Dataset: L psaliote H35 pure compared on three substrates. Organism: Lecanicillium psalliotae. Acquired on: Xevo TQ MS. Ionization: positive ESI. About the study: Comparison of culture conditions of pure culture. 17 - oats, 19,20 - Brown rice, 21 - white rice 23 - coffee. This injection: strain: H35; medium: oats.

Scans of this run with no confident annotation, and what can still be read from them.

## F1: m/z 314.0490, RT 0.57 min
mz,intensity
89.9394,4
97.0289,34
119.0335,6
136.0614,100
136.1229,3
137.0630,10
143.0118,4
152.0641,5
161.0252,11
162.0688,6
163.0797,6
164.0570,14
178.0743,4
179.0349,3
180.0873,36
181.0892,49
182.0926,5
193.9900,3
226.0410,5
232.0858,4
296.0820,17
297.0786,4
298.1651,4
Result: Small ions: 164.0570 C6H6N5O+, 97.0289 C5H5O2+. Formula: undetermined. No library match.

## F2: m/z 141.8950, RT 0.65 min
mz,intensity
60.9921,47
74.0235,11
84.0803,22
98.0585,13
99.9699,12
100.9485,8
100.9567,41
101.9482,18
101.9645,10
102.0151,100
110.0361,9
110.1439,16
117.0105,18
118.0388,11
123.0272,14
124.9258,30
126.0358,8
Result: Formula: undetermined. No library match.

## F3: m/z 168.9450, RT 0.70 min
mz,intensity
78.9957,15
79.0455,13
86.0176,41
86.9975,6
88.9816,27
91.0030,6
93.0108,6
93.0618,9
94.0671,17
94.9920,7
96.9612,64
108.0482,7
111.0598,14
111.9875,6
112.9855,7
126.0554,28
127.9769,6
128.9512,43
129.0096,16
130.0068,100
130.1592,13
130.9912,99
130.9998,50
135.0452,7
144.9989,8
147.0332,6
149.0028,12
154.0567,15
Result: Formula: undetermined. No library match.

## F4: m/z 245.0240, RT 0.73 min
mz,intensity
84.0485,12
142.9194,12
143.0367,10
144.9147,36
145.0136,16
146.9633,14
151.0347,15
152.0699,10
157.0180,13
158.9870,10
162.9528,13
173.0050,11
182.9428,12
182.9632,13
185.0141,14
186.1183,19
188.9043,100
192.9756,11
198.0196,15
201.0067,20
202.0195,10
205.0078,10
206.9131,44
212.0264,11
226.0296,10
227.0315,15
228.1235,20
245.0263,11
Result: Small ions: 145.0136 C5H5O5+. Formula: undetermined. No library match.

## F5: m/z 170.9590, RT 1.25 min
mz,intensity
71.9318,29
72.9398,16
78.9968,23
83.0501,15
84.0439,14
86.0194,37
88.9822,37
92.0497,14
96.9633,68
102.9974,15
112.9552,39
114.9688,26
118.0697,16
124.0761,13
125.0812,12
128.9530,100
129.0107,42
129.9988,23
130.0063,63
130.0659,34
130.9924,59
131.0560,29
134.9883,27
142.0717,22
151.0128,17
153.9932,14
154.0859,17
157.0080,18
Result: Formula: undetermined. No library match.

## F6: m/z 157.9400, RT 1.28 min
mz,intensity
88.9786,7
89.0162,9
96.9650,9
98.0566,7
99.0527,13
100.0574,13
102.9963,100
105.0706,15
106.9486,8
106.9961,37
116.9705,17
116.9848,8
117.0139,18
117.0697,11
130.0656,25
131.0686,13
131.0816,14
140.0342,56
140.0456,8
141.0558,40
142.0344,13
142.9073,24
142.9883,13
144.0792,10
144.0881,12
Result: Formula: undetermined. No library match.

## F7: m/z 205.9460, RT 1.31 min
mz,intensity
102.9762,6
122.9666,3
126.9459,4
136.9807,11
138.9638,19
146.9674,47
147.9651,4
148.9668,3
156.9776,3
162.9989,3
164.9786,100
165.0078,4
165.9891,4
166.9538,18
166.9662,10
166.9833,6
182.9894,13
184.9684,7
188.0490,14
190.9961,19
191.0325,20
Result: Reads as inorganic or metal-containing ion. Confidence 0.80.

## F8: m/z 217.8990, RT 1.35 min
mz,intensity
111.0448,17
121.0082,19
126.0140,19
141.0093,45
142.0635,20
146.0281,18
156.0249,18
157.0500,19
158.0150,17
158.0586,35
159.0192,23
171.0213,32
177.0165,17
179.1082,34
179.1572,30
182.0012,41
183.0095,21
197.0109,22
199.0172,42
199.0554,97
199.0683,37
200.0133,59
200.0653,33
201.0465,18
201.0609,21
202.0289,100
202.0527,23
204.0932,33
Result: Formula: undetermined. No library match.

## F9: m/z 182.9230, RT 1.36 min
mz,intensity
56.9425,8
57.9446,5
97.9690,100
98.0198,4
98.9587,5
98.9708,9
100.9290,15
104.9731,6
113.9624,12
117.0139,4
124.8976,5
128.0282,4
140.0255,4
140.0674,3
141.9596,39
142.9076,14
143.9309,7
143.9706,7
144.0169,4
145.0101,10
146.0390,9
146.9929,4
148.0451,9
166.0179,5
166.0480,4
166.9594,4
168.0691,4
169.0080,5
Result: Reads as inorganic or metal-containing ion. Confidence 0.80.

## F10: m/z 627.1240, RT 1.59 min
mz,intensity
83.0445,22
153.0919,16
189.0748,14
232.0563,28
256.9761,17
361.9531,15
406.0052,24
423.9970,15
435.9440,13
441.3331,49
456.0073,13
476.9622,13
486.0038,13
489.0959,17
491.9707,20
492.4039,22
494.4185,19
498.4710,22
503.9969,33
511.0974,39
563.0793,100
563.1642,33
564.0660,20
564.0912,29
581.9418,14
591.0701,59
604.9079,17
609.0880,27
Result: Small ions: 153.0919 C9H13O2+. Formula: undetermined. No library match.

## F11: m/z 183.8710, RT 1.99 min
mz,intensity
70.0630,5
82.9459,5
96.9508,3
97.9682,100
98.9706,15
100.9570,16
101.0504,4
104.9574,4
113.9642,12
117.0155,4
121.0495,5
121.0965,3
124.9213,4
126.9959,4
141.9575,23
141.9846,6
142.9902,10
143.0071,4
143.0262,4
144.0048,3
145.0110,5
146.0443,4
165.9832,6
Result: Reads as inorganic or metal-containing ion. Confidence 0.80.

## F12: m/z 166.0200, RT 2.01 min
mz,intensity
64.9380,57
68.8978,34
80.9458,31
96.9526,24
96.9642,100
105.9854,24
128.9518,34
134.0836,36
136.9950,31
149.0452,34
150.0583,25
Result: Reads as inorganic or metal-containing ion. Confidence 0.65.

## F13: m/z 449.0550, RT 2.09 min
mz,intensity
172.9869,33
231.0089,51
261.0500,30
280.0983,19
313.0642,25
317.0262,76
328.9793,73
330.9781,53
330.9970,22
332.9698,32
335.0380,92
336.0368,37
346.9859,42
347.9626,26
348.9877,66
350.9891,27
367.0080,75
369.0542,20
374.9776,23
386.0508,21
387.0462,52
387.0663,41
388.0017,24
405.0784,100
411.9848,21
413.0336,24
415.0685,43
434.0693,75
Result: Mass differences fit H2S to 415.0685, 2 H2O to 413.0336. Formula: undetermined. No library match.

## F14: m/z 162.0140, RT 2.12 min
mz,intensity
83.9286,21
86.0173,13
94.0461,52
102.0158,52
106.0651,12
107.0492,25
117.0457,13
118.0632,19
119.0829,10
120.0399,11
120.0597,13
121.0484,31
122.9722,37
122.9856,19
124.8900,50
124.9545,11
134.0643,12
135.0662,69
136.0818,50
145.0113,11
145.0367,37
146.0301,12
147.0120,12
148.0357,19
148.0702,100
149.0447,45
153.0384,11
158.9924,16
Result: Formula: undetermined. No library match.

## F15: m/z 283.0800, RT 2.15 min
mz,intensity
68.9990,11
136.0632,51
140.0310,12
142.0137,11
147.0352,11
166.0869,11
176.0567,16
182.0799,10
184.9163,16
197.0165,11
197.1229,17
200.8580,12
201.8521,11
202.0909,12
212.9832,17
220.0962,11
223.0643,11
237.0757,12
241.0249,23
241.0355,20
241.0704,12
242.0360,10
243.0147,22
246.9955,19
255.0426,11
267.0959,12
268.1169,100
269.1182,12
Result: Mass differences fit C2H2O to 241.0704. Formula: undetermined. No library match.
